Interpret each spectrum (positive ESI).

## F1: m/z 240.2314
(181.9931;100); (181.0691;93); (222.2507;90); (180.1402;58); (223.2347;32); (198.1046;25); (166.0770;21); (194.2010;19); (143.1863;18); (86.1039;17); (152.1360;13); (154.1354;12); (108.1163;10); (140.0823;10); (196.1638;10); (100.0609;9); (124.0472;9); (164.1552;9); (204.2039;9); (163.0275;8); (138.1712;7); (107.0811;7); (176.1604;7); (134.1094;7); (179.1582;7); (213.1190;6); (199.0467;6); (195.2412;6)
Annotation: Tentative composition C15H30NO+. Much of the strong signal is not assigned to this ion. Observed at 79.7 min.

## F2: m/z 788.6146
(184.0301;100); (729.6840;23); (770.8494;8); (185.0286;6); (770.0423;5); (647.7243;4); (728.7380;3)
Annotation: Probably PC 36:1, C44H86NO8P, as [M+H]+. Observed at 80.3 min.

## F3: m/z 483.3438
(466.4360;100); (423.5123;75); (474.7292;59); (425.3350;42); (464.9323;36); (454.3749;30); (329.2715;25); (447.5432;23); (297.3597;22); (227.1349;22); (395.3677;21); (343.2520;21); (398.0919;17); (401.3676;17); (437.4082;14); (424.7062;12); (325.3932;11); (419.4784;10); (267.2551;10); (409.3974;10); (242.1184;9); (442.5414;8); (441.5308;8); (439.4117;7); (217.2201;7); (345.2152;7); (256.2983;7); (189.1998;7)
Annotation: Tentative composition C29H48NaO4+. This ion alone may not settle the call. Much of the strong signal is not assigned to this ion. Observed at 80.3 min.

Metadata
Source: Papio anubis
Mass spectrometer: LTQ Orbitrap Velos (Thermo Scientific)
Study design: Study of how moderate maternal nutrient restriction causing intrauterine growth restriction affects fetal baboon cardiac tissue. Lipidomics of fetal heart tissue was done, with fetuses from control-fed or 70% diet-restricted mothers.
Preparation in this study: Lipid extraction from fetal left ventricle tissue; nanoACQUITY UPLC HSS T3 reverse-phase column, positive ESI, LTQ Orbitrap Velos, m/z 200-2000.
Material: fetal cardiac tissue
Project: MetaboLights MTBLS426 - GNPS Sexual dimorphism in the fetal cardiac response to maternal nutrient restriction.
